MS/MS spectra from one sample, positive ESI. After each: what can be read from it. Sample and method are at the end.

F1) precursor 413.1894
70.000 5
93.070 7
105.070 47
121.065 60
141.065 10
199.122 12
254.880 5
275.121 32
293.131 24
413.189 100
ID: Tentative composition C23H29N2O3S+. Estimated probability 0.79. Elutes at 3.2 min.
Fragment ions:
93.070 C7H9+
105.070 C8H9+
121.065 C8H9O+
275.121 C15H19N2OS+ (loss of C8H10O2)
413.189 C23H29N2O3S+ (precursor)

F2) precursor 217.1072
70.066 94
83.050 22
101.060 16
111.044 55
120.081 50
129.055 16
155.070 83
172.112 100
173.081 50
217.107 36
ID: Fragments with one fitting formula: 155.070 C8H11O3+, 129.055 C6H9O3+, 120.081 C8H10N+, 111.044 C6H7O2+, 101.060 C5H9O2+, 83.050 C5H7O+, 70.066 C4H8N+. Commonly read as 120.081 (phenylalanine immonium), 70.066 (proline immonium), though other structures fit. No formula scored well. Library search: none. Elutes at 2.6 min.

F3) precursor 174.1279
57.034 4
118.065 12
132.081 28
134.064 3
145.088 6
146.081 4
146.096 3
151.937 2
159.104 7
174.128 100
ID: Likely 2,2,4-Trimethyl-1,2-dihydroquinoline, CC1=CC(C)(C)Nc2ccccc21 (C12H15N, [M+H]+). Estimated probability 0.75. Elutes at 2.7 min.
Candidates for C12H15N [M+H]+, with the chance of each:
2,2,4-Trimethyl-1,2-dihydroquinoline, CC1=CC(C)(C)Nc2ccccc21 (0.75)
not listed (0.25)
Fragment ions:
118.065 C8H8N+ (loss of C4H8)
132.081 C9H10N+ (loss of C3H6)
145.088 C10H11N+•
146.096 C10H12N+ (loss of C2H4)
159.104 C11H13N+•
174.128 C12H16N+ (precursor)

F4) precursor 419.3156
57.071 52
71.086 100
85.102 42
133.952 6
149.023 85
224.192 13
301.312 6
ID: C26H43O4+; most likely C26H42O4 as [M+H]+. No structure assigned. Estimated probability 0.97. Elutes at 2.8 min.
Candidates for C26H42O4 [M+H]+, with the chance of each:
Diisononyl phthalate, CC(C)CCCCCCOC(=O)c1ccccc1C(=O)OCCCCCCC(C)C (0.30)
Bis(3,5,5-trimethylhexyl) phthalate, CC(CCOC(=O)c1ccccc1C(=O)OCCC(C)CC(C)(C)C)CC(C)(C)C (0.05)
bis(2,4-dimethylheptyl) benzene-1,2-dicarboxylate, CCCC(C)CC(C)COC(=O)c1ccccc1C(=O)OCC(C)CC(C)CCC (0.03)
not listed (0.62)
Fragment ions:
57.071 C4H9+
71.086 C5H11+
85.102 C6H13+
149.023 C8H5O3+

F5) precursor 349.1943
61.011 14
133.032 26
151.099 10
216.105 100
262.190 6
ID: Candidate ion formulas, none certain: C19H29N2O2S+, score 0.71. The first would be C19H28N2O2S as [M+H]+. If C19H29N2O2S+: peaks explained: 216.105 C10H18NO2S+, 133.032 C5H9O2S+, 61.011 C2H5S+. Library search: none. Elutes at 3.2 min.

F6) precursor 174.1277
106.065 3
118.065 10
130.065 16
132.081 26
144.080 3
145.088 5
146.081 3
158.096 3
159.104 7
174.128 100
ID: Likely 2,2,4-Trimethyl-1,2-dihydroquinoline, CC1=CC(C)(C)Nc2ccccc21 (C12H15N, [M+H]+). Estimated probability 0.85. Elutes at 2.8 min.
Candidates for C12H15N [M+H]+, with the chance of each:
2,2,4-Trimethyl-1,2-dihydroquinoline, CC1=CC(C)(C)Nc2ccccc21 (0.85)
not listed (0.15)
Fragment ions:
106.065 C7H8N+ (loss of C5H8)
118.065 C8H8N+ (loss of C4H8)
130.065 C9H8N+ (loss of C3H8)
132.081 C9H10N+ (loss of C3H6)
144.080 C10H10N+ (loss of C2H6)
145.088 C10H11N+•
158.096 C11H12N+ (loss of CH4)
159.104 C11H13N+•
174.128 C12H16N+ (precursor)

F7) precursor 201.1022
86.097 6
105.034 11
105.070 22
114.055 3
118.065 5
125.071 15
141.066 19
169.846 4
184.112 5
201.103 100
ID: C12H13N2O+; most likely C12H12N2O as [M+H]+. No structure assigned. Estimated probability 0.89. Elutes at 2.8 min.
Fragment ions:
105.034 C7H5O+ (loss of C5H8N2)
105.070 C8H9+ (loss of C4H4N2O)
118.065 C8H8N+ (loss of C4H5NO)
125.071 C6H9N2O+ (loss of C6H4)
201.103 C12H13N2O+ (precursor)

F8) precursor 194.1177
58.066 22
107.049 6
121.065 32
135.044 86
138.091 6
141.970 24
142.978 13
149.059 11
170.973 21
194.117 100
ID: Composition C11H16NO2+; not identified further. This scan alone may not settle the call. Estimated probability 0.97. Elutes at 3.0 min.
Fragment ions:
58.066 C3H8N+ (loss of C8H8O2)
107.049 C7H7O+ (loss of C4H9NO)
121.065 C8H9O+ (loss of C3H7NO)
135.044 C8H7O2+ (loss of C3H9N)
138.091 C8H12NO+ (loss of C3H4O)
149.059 C9H9O2+ (loss of C2H7N)
194.117 C11H16NO2+ (precursor)

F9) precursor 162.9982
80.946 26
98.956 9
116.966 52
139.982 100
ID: Likely inorganic or metal-containing ion. Estimated probability 0.80. Elutes at 3.1 min.

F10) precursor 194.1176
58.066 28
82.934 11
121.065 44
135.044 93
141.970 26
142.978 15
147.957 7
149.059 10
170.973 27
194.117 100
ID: Composition C11H16NO2+; not identified further. This scan alone may not settle the call. Estimated probability 0.98. Elutes at 2.9 min.
Fragment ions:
58.066 C3H8N+ (loss of C8H8O2)
121.065 C8H9O+ (loss of C3H7NO)
135.044 C8H7O2+ (loss of C3H9N)
149.059 C9H9O2+ (loss of C2H7N)
194.117 C11H16NO2+ (precursor)

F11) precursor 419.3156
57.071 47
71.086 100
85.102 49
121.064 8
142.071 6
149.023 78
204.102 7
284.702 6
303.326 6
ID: C26H43O4+; most likely C26H42O4 as [M+H]+. No structure assigned. Estimated probability 0.97. Elutes at 2.6 min.
Candidates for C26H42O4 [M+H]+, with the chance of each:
Diisononyl phthalate, CC(C)CCCCCCOC(=O)c1ccccc1C(=O)OCCCCCCC(C)C (0.30)
Bis(3,5,5-trimethylhexyl) phthalate, CC(CCOC(=O)c1ccccc1C(=O)OCCC(C)CC(C)(C)C)CC(C)(C)C (0.05)
bis(2,4-dimethylheptyl) benzene-1,2-dicarboxylate, CCCC(C)CC(C)COC(=O)c1ccccc1C(=O)OCC(C)CC(C)CCC (0.03)
not listed (0.62)
Fragment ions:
57.071 C4H9+
71.086 C5H11+
85.102 C6H13+
121.064 C8H9O+
149.023 C8H5O3+

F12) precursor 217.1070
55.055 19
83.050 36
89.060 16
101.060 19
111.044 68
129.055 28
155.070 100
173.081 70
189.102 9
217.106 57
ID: [M+H]+ of C10H16O5; best candidate, uncertain: Lactone G (AA-DEG), O=C1CCCCC(=O)OCCOCCO1. Estimated probability 0.60. Elutes at 2.9 min.
Candidates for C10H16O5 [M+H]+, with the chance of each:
Lactone G (AA-DEG), O=C1CCCCC(=O)OCCOCCO1 (0.60)
not listed (0.40)
Fragment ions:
55.055 C4H7+ (loss of C6H10O5)
83.050 C5H7O+ (loss of C5H10O4)
89.060 C4H9O2+ (loss of C6H8O3)
101.060 C5H9O2+ (loss of C5H8O3)
111.044 C6H7O2+ (loss of C4H10O3)
129.055 C6H9O3+ (loss of C4H8O2)
155.070 C8H11O3+ (loss of C2H6O2)
173.081 C8H13O4+ (loss of C2H4O)
217.106 C10H17O5+ (precursor)

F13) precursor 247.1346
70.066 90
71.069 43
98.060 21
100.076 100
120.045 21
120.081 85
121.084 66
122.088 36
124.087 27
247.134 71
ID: Fragments with one fitting formula: 124.087 C6H10N3+, 70.066 C4H8N+. Commonly read as 70.066 (proline immonium), though other structures fit. No formula scored well. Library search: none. Elutes at 2.6 min.

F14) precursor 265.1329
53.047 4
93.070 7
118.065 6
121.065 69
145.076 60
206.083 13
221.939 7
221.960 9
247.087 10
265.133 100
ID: C17H17N2O+; most likely C17H16N2O as [M+H]+. No structure assigned. Estimated probability 0.88. Elutes at 2.9 min.
Candidates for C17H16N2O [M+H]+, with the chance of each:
Oc1ccc(CCN=Cc2c[nH]c3ccccc23)cc1 (in silico) (0.13)
not listed (0.87)
Fragment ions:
93.070 C7H9+ (loss of C10H8N2O)
118.065 C8H8N+ (loss of C9H9NO)
121.065 C8H9O+ (loss of C9H8N2)
145.076 C9H9N2+ (loss of C8H8O)
265.133 C17H17N2O+ (precursor)

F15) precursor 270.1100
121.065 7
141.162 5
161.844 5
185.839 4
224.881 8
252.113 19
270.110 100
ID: Composition C14H17NNaO3+; not identified further. This ion alone may not settle the call. Elutes at 2.9 min.

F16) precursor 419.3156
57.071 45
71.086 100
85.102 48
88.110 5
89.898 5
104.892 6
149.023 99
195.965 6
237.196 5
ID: C26H43O4+; most likely C26H42O4 as [M+H]+. No structure assigned. Estimated probability 0.97. Elutes at 3.2 min.
Candidates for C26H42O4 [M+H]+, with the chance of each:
Diisononyl phthalate, CC(C)CCCCCCOC(=O)c1ccccc1C(=O)OCCCCCCC(C)C (0.30)
Bis(3,5,5-trimethylhexyl) phthalate, CC(CCOC(=O)c1ccccc1C(=O)OCCC(C)CC(C)(C)C)CC(C)(C)C (0.05)
bis(2,4-dimethylheptyl) benzene-1,2-dicarboxylate, CCCC(C)CC(C)COC(=O)c1ccccc1C(=O)OCC(C)CC(C)CCC (0.03)
not listed (0.62)
Fragment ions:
57.071 C4H9+
71.086 C5H11+
85.102 C6H13+
149.023 C8H5O3+

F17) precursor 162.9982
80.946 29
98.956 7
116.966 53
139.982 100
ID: Likely inorganic or metal-containing ion. Estimated probability 0.80. Elutes at 3.0 min.

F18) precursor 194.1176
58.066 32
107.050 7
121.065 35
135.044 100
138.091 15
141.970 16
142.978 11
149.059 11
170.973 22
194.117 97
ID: [M]+ of C11H16NO2; best candidate, uncertain: (4-carboxyphenyl)methyl-trimethylazanium, C[N+](C)(C)Cc1ccc(C(=O)O)cc1. Estimated probability 0.52. Elutes at 3.2 min.
Candidates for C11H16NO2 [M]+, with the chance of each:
(4-carboxyphenyl)methyl-trimethylazanium, C[N+](C)(C)Cc1ccc(C(=O)O)cc1 (0.52)
(3-carboxyphenyl)methyl-trimethylazanium, C[N+](C)(C)Cc1cccc(C(=O)O)c1 (0.06)
not listed (0.42)
Fragment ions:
58.066 C3H8N+ (loss of C8H8O2)
107.050 C7H7O+ (loss of C4H9NO)
121.065 C8H9O+ (loss of C3H7NO)
135.044 C8H7O2+ (loss of C3H9N)
138.091 C8H12NO+ (loss of C3H4O)
149.059 C9H9O2+ (loss of C2H7N)
194.117 C11H16NO2+ (precursor)

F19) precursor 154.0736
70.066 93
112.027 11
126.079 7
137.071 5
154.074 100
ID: Neutral losses: C3H6 to 112.027. Fragments with one fitting formula: 137.071 C7H9N2O+. No formula scored well. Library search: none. Elutes at 2.6 min.

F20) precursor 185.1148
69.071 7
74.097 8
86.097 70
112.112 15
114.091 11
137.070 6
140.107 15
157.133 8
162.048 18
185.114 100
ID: Fragments with one fitting formula: 140.107 C8H14NO+, 114.091 C6H12NO+, 112.112 C7H14N+. No formula scored well. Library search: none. Elutes at 2.6 min.

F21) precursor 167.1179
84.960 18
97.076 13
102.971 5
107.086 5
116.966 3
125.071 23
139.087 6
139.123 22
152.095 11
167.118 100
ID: C9H15N2O+; most likely C9H14N2O as [M+H]+. No structure assigned. Estimated probability 0.84. Elutes at 2.8 min.
Candidates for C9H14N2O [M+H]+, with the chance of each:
6-ethyl-3-propan-2-yl-1H-pyrazin-2-one, CCc1cnc(C(C)C)c(=O)[nH]1 (0.31)
5,6-dimethyl-3-propan-2-yl-1H-pyrazin-2-one, Cc1nc(C(C)C)c(=O)[nH]c1C (0.07)
not listed (0.62)
Fragment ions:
97.076 C5H9N2+ (loss of C4H6O)
107.086 C8H11+ (loss of CH4N2O)
125.071 C6H9N2O+ (loss of C3H6)
139.087 C7H11N2O+ (loss of C2H4)
139.123 C8H15N2+ (loss of CO)
152.095 C8H12N2O+•
167.118 C9H15N2O+ (precursor)

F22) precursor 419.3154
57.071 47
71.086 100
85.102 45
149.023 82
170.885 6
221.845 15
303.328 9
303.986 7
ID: C26H43O4+; most likely C26H42O4 as [M+H]+. No structure assigned. Estimated probability 0.97. Elutes at 3.0 min.
Candidates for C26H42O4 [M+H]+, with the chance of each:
Diisononyl phthalate, CC(C)CCCCCCOC(=O)c1ccccc1C(=O)OCCCCCCC(C)C (0.30)
Bis(3,5,5-trimethylhexyl) phthalate, CC(CCOC(=O)c1ccccc1C(=O)OCCC(C)CC(C)(C)C)CC(C)(C)C (0.05)
bis(2,4-dimethylheptyl) benzene-1,2-dicarboxylate, CCCC(C)CC(C)COC(=O)c1ccccc1C(=O)OCC(C)CC(C)CCC (0.03)
not listed (0.62)
Fragment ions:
57.071 C4H9+
71.086 C5H11+
85.102 C6H13+
149.023 C8H5O3+

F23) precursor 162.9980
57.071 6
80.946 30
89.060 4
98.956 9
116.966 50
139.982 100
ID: Likely inorganic or metal-containing ion. Estimated probability 0.80. Elutes at 2.7 min.

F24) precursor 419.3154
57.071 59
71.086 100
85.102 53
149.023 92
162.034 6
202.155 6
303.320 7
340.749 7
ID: C26H43O4+; most likely C26H42O4 as [M+H]+. No structure assigned. Estimated probability 0.97. Elutes at 2.8 min.
Candidates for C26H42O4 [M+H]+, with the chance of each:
Diisononyl phthalate, CC(C)CCCCCCOC(=O)c1ccccc1C(=O)OCCCCCCC(C)C (0.30)
Bis(3,5,5-trimethylhexyl) phthalate, CC(CCOC(=O)c1ccccc1C(=O)OCCC(C)CC(C)(C)C)CC(C)(C)C (0.05)
bis(2,4-dimethylheptyl) benzene-1,2-dicarboxylate, CCCC(C)CC(C)COC(=O)c1ccccc1C(=O)OCC(C)CC(C)CCC (0.03)
not listed (0.62)
Fragment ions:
57.071 C4H9+
71.086 C5H11+
85.102 C6H13+
149.023 C8H5O3+

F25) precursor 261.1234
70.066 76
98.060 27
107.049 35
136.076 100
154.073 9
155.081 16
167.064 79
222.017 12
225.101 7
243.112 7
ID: Tentatively cyclo(tyrosyl-prolyl), O=C1NC(Cc2ccc(O)cc2)C(=O)N2CCCC12 or a related isomer (C14H16N2O3, [M+H]+). Estimated probability 0.65. Elutes at 2.7 min.
Candidates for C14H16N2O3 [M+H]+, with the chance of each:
cyclo(tyrosyl-prolyl), O=C1NC(Cc2ccc(O)cc2)C(=O)N2CCCC12 (0.65)
not listed (0.35)
Fragment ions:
70.066 C4H8N+ (loss of C10H9NO3)
98.060 C5H8NO+ (loss of C9H9NO2)
107.049 C7H7O+ (loss of C7H10N2O2)
136.076 C8H10NO+ (loss of C6H7NO2)
155.081 C7H11N2O2+ (loss of C7H6O)

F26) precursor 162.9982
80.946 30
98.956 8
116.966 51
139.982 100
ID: Likely inorganic or metal-containing ion. Estimated probability 0.80. Elutes at 3.2 min.

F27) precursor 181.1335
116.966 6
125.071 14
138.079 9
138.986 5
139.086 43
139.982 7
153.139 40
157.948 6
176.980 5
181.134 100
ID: C10H17N2O+; most likely C10H16N2O as [M+H]+. No structure assigned. Estimated probability 0.85. Elutes at 3.0 min.
Fragment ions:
125.071 C6H9N2O+ (loss of C4H8)
138.079 C7H10N2O+•
139.086 C7H11N2O+ (loss of C3H6)
153.139 C9H17N2+ (loss of CO)
181.134 C10H17N2O+ (precursor)

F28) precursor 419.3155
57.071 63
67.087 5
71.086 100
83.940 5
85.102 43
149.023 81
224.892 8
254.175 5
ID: C26H43O4+; most likely C26H42O4 as [M+H]+. No structure assigned. Estimated probability 0.97. Elutes at 3.1 min.
Candidates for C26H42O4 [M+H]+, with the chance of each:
Diisononyl phthalate, CC(C)CCCCCCOC(=O)c1ccccc1C(=O)OCCCCCCC(C)C (0.30)
Bis(3,5,5-trimethylhexyl) phthalate, CC(CCOC(=O)c1ccccc1C(=O)OCCC(C)CC(C)(C)C)CC(C)(C)C (0.05)
bis(2,4-dimethylheptyl) benzene-1,2-dicarboxylate, CCCC(C)CC(C)COC(=O)c1ccccc1C(=O)OCC(C)CC(C)CCC (0.03)
not listed (0.62)
Fragment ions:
57.071 C4H9+
71.086 C5H11+
85.102 C6H13+
149.023 C8H5O3+

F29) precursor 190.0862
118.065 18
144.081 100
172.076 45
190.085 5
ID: [M+H]+ of C11H11NO2; best candidate, uncertain: 2-hydroxy-1-(1H-indol-3-yl)propan-1-one, CC(O)C(=O)c1c[nH]c2ccccc12. Estimated probability 0.51. Elutes at 2.8 min.
Candidates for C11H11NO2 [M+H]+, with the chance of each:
2-hydroxy-1-(1H-indol-3-yl)propan-1-one, CC(O)C(=O)c1c[nH]c2ccccc12 (0.51)
not listed (0.49)
Fragment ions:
118.065 C8H8N+ (loss of C3H4O2)
144.081 C10H10N+ (loss of CH2O2)
172.076 C11H10NO+ (loss of H2O)
190.085 C11H12NO2+ (precursor)

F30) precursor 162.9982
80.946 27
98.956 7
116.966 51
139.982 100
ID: Likely inorganic or metal-containing ion. Estimated probability 0.80. Elutes at 2.9 min.

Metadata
Species: Escherichia coli
Instrument: Q Exactive HF
Preparation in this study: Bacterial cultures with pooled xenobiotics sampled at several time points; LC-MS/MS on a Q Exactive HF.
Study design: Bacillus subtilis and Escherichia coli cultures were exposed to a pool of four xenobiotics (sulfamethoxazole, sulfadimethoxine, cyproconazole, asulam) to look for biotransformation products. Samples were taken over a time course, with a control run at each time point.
Method: Q Exactive HF
Treatment: control (no xenobiotics)
Time: time point 9
Title: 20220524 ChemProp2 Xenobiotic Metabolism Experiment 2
